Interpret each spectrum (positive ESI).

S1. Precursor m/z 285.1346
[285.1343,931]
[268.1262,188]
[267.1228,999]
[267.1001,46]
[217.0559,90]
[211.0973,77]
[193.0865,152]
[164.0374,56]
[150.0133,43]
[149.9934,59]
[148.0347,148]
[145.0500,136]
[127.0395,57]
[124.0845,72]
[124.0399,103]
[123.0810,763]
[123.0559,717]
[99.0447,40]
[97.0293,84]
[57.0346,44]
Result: Best ion formula, uncertain: C14H21O6+. The call may need more than this one scan. Elutes at 1.4 min.
Assigned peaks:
  57.0346 = C3H5O+
  97.0293 = C5H5O2+
  99.0447 = C5H7O2+
  123.0810 = C8H11O+
  127.0395 = C6H7O3+
  145.0500 = C6H9O4+
  193.0865 = C11H13O3+ (C3H8O3 lost)
  211.0973 = C11H15O4+ (C3H6O2 lost)
  267.1228 = C14H19O5+ (H2O lost)
  285.1343 = precursor

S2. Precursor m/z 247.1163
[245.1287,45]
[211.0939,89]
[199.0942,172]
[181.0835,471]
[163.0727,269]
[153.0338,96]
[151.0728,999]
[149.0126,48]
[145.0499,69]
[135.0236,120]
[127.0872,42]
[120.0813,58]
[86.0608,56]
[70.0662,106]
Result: By mass alone: 120.0813 C8H10N+, 86.0608 C4H8NO+. Elutes at 1.4 min.

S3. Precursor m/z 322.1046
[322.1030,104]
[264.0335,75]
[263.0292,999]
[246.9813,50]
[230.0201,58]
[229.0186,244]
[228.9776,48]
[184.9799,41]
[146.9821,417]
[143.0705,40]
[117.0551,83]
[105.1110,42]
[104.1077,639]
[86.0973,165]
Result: Likely the lipid LPC 2:0 (C10H22NO7P, [M+Na]+). Elutes at 1.4 min.
Assigned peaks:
  86.0973 = C5H12N+
  104.1077 = C5H14NO+
  117.0551 = C5H9O3+
  146.9821 = C2H5NaO4P+
  263.0292 = C7H13NaO7P+ (C3H9N lost)
  322.1030 = precursor

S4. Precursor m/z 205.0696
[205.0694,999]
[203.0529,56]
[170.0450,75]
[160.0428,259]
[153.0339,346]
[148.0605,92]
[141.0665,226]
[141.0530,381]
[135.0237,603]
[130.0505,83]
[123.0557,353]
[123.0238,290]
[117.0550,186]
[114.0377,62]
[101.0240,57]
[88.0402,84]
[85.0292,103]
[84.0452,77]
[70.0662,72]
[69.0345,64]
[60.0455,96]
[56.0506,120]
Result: Losses from the precursor: CH2O2 + H2O to 141.0530. By mass alone: 141.0665 C6H9N2O2+, 130.0505 C5H8NO3+, 123.0557 C6H7N2O+, 117.0550 C5H9O3+, 101.0240 C4H5O3+, 88.0402 C3H6NO2+, 85.0292 C4H5O2+, 84.0452 C4H6NO+. Elutes at 1.4 min.

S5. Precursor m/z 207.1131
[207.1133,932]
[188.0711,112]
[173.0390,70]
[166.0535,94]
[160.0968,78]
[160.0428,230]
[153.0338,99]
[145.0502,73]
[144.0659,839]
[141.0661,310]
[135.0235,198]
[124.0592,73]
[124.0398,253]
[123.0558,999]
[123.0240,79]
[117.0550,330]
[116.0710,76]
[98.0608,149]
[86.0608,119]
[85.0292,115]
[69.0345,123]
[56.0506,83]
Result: By mass alone: 141.0661 C6H9N2O2+, 124.0398 C6H6NO2+, 123.0558 C6H7N2O+, 98.0608 C5H8NO+, 86.0608 C4H8NO+, 85.0292 C4H5O2+. Elutes at 1.5 min.

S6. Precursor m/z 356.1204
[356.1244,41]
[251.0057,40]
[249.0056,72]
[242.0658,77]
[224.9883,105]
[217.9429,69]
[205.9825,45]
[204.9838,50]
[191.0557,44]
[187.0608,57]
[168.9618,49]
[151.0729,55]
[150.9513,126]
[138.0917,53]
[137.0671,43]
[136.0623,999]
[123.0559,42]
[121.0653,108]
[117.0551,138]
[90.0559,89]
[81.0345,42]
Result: Likely formula C13H17N5O7 ([M+H]+, ion C13H18N5O7+). A better scan would help confirm this. Elutes at 1.6 min.
Assigned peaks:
  81.0345 = C5H5O+
  90.0559 = C3H8NO2+
  117.0551 = C5H9O3+
  121.0653 = C8H9O+
  123.0559 = C6H7N2O+
  136.0623 = C5H6N5+
  138.0917 = C8H12NO+
  187.0608 = C8H11O5+
  191.0557 = C7H11O6+
  242.0658 = C10H12NO6+
  356.1244 = precursor

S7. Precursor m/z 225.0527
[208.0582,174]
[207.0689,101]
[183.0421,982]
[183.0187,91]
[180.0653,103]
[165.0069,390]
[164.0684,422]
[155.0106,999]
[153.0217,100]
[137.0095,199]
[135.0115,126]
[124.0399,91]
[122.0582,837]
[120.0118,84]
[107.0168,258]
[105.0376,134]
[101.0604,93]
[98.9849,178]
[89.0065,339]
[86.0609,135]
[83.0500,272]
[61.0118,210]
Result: Losses from the precursor: C2H2O to 183.0421. By mass alone: 124.0399 C6H6NO2+, 101.0604 C5H9O2+, 83.0500 C5H7O+. Elutes at 1.6 min.

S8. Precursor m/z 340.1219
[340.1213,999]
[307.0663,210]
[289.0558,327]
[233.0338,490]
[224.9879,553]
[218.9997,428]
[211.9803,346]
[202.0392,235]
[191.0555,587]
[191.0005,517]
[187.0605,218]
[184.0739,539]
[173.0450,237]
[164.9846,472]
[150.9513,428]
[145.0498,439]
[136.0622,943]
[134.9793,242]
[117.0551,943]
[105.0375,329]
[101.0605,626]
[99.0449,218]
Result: By mass alone: 136.0622 C5H6N5+, 117.0551 C5H9O3+, 101.0605 C5H9O2+, 99.0449 C5H7O2+. Elutes at 1.6 min.

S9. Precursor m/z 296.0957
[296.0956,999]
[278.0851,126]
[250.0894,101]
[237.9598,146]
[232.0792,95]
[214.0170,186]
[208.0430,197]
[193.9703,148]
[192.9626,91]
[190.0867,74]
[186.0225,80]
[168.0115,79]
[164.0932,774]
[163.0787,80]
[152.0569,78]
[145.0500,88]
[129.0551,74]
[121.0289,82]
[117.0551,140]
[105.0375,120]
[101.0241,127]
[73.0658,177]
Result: Losses from the precursor: H2O to 278.0851. By mass alone: 129.0551 C6H9O3+, 117.0551 C5H9O3+, 101.0241 C4H5O3+. Elutes at 1.6 min.

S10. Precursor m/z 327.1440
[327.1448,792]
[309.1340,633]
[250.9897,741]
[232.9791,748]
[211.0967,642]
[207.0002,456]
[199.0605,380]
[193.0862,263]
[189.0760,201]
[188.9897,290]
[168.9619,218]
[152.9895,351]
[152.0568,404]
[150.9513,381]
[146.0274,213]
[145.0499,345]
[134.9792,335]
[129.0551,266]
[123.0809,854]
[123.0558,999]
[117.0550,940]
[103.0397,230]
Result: Losses from the precursor: H2O to 309.1340. By mass alone: 129.0551 C6H9O3+, 123.0809 C8H11O+, 123.0558 C6H7N2O+, 117.0550 C5H9O3+, 103.0397 C4H7O3+. Elutes at 1.6 min.

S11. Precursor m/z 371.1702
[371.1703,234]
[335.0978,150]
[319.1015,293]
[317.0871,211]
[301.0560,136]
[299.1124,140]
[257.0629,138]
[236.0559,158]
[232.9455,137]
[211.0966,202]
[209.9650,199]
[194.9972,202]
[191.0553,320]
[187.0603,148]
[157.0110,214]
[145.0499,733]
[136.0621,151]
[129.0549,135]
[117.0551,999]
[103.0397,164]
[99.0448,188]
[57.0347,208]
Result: Best ion formula, uncertain: C18H27O8+. Elutes at 1.7 min.
Assigned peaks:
  99.0448 = C5H7O2+
  103.0397 = C4H7O3+
  117.0551 = C5H9O3+
  129.0549 = C6H9O3+
  145.0499 = C6H9O4+
  187.0603 = C8H11O5+
  191.0553 = C7H11O6+
  211.0966 = C11H15O4+
  299.1124 = C14H19O7+ (C4H8O lost)
  371.1703 = precursor

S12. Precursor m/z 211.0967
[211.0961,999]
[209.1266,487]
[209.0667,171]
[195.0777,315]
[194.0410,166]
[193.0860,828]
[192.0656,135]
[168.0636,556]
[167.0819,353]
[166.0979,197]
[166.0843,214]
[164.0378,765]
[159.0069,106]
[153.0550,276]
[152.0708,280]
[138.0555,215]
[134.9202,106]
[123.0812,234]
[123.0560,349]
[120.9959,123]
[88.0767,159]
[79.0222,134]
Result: Losses from the precursor: H2O to 193.0860. By mass alone: 167.0819 C8H11N2O2+, 166.0979 C8H12N3O+, 153.0550 C8H9O3+, 138.0555 C7H8NO2+, 123.0812 C8H11O+, 88.0767 C4H10NO+. Elutes at 1.8 min.

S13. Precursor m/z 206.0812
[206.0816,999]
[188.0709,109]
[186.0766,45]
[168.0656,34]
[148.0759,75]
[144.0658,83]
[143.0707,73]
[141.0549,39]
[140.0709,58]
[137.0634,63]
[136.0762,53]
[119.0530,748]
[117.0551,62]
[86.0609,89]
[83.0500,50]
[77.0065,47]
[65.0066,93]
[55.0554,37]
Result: Best ion formula, uncertain: C11H12NO3+. Elutes at 1.8 min.

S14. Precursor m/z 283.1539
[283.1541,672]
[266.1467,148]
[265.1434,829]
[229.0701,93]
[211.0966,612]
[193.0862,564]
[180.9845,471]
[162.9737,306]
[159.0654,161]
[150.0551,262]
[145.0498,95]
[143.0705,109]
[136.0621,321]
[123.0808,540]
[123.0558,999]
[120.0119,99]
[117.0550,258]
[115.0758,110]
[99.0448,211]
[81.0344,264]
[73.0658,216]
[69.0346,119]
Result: Best ion formula, uncertain: C15H23O5+. The call may need more than this one scan. Elutes at 1.8 min.
Assigned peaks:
  69.0346 = C4H5O+
  73.0658 = C4H9O+
  81.0344 = C5H5O+
  99.0448 = C5H7O2+
  115.0758 = C6H11O2+
  117.0550 = C5H9O3+
  123.0808 = C8H11O+
  145.0498 = C6H9O4+
  159.0654 = C7H11O4+
  193.0862 = C11H13O3+ (C4H10O2 lost)
  211.0966 = C11H15O4+ (C4H8O lost)
  265.1434 = C15H21O4+ (H2O lost)
  283.1541 = precursor

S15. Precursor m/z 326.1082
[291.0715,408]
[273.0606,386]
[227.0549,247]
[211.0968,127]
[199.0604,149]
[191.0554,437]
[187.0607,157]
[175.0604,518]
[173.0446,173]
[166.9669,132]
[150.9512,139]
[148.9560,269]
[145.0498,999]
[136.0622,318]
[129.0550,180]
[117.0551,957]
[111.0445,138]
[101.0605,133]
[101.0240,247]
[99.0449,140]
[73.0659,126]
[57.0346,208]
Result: Likely formula C11H16O10 ([M+NH4]+, ion C11H20NO10+). Elutes at 1.8 min.
Assigned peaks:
  57.0346 = C3H5O+
  73.0659 = C4H9O+
  99.0449 = C5H7O2+
  101.0240 = C4H5O3+
  101.0605 = C5H9O2+
  111.0445 = C6H7O2+
  117.0551 = C5H9O3+
  129.0550 = C6H9O3+
  145.0498 = C6H9O4+
  173.0446 = C7H9O5+
  175.0604 = C7H11O5+
  187.0607 = C8H11O5+
  191.0554 = C7H11O6+
  199.0604 = C9H11O5+
  227.0549 = C10H11O6+ (CH9NO4 lost)
  273.0606 = C11H13O8+ (2 H2O + NH3 lost)
  291.0715 = C11H15O9+ (H2O + NH3 lost)

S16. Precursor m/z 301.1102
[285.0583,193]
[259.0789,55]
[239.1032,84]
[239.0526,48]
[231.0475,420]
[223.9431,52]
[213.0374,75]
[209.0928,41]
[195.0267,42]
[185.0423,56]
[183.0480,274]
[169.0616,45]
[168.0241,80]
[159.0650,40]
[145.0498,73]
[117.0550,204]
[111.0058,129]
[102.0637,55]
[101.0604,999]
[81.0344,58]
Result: By mass alone: 117.0550 C5H9O3+, 101.0604 C5H9O2+, 81.0344 C5H5O+. Tentative formulas, best first: C14H21O5S+ (score 0.11, explains 61%). Elutes at 1.8 min.

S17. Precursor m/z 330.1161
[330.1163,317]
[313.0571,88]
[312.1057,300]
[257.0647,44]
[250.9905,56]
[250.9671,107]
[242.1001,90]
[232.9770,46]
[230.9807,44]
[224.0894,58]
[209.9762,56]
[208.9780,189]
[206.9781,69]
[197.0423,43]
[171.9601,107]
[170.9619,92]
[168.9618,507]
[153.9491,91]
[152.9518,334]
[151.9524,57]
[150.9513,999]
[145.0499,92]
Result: Best ion formula, uncertain: C12H21NNaO8+. This ion alone may not settle the call. Some main peaks are unassigned, so the spectrum may be mixed. Elutes at 1.9 min.

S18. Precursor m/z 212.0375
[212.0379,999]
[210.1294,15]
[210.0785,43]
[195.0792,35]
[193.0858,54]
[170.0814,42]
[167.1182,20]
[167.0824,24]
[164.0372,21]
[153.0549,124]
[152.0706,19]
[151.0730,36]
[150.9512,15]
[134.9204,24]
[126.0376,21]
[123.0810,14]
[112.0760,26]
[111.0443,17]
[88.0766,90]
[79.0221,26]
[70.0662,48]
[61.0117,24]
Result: Best ion formula, uncertain: C9H10NO3S+. Elutes at 1.9 min.

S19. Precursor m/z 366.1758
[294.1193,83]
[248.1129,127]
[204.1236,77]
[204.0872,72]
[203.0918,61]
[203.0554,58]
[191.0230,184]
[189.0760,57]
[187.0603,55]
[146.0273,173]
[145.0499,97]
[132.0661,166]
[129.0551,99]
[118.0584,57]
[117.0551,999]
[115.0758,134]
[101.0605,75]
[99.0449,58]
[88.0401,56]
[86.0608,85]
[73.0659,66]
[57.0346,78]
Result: By mass alone: 132.0661 C5H10NO3+, 129.0551 C6H9O3+, 117.0551 C5H9O3+, 115.0758 C6H11O2+, 101.0605 C5H9O2+, 99.0449 C5H7O2+, 88.0401 C3H6NO2+, 86.0608 C4H8NO+. Tentative formulas, best first: C15H28NO9+ (score 0.45, explains 76%). Elutes at 1.9 min.

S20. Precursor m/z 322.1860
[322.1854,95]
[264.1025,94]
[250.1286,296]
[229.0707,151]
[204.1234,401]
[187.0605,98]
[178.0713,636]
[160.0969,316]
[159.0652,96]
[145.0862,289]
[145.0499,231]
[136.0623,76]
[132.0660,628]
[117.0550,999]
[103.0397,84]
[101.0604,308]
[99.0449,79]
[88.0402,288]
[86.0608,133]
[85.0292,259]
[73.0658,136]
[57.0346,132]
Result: By mass alone: 145.0862 C7H13O3+, 132.0660 C5H10NO3+, 117.0550 C5H9O3+, 103.0397 C4H7O3+, 101.0604 C5H9O2+, 99.0449 C5H7O2+, 88.0402 C3H6NO2+, 86.0608 C4H8NO+, 85.0292 C4H5O2+. Elutes at 1.9 min.

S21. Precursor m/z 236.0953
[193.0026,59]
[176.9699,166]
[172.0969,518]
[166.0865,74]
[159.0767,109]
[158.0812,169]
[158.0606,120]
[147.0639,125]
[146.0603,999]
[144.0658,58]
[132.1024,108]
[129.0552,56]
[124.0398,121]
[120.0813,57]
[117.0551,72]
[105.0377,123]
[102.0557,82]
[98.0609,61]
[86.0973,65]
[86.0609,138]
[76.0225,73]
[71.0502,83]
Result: Best ion formula, uncertain: C9H18NO4S+. The call may need more than this one scan. Elutes at 2.0 min.
Assigned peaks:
  71.0502 = C4H7O+
  76.0225 = C2H6NS+
  86.0609 = C4H8NO+
  86.0973 = C5H12N+
  98.0609 = C5H8NO+
  102.0557 = C4H8NO2+
  105.0377 = C4H9OS+
  117.0551 = C5H9O3+
  120.0813 = C8H10N+
  124.0398 = C6H6NO2+
  129.0552 = C6H9O3+
  132.1024 = C6H14NO2+
  144.0658 = C6H10NO3+ (C3H8OS lost)
  146.0603 = C9H8NO+ (H10O3S lost)
  158.0812 = C7H12NO3+ (C2H6OS lost)
  166.0865 = C9H12NO2+ (H6O2S lost)
  172.0969 = C8H14NO3+ (CH4OS lost)

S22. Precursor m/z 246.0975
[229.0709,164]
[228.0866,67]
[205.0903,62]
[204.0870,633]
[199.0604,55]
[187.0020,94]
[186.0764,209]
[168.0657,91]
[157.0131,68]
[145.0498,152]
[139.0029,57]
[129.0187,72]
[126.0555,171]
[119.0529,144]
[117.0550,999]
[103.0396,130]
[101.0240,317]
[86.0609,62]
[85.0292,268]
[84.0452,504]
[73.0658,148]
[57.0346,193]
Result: Losses from the precursor: C2H2O to 204.0870, C2H4O2 to 186.0764, C5H7NO3 to 117.0550, C6H10O5 to 84.0452. Tentative formulas, best first: C10H16NO6+ (score 0.88, explains 84%). Top candidate: [M+H]+ of C10H15NO6. If C10H16NO6+: assigned ions: 229.0709 C10H13O6+, 228.0866 C10H14NO5+, 204.0870 C8H14NO5+, 199.0604 C9H11O5+, 186.0764 C8H12NO4+, 168.0657 C8H10NO3+, 157.0131 C6H5O5+, 145.0498 C6H9O4+, 129.0187 C5H5O4+, 126.0555 C6H8NO2+, 117.0550 C5H9O3+, 103.0396 C4H7O3+, 101.0240 C4H5O3+, 86.0609 C4H8NO+, 85.0292 C4H5O2+, 84.0452 C4H6NO+, 73.0658 C4H9O+, 57.0346 C3H5O+. Elutes at 2.0 min.

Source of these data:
Organism or sample type: Fusarium fujikuroi
MS platform: Q Exactive
Material: culture extract
Medium: high-nitrogen ICI medium (60 mM NH4NO3)
Treatment: unconditioned medium control
Data set: Fusarium
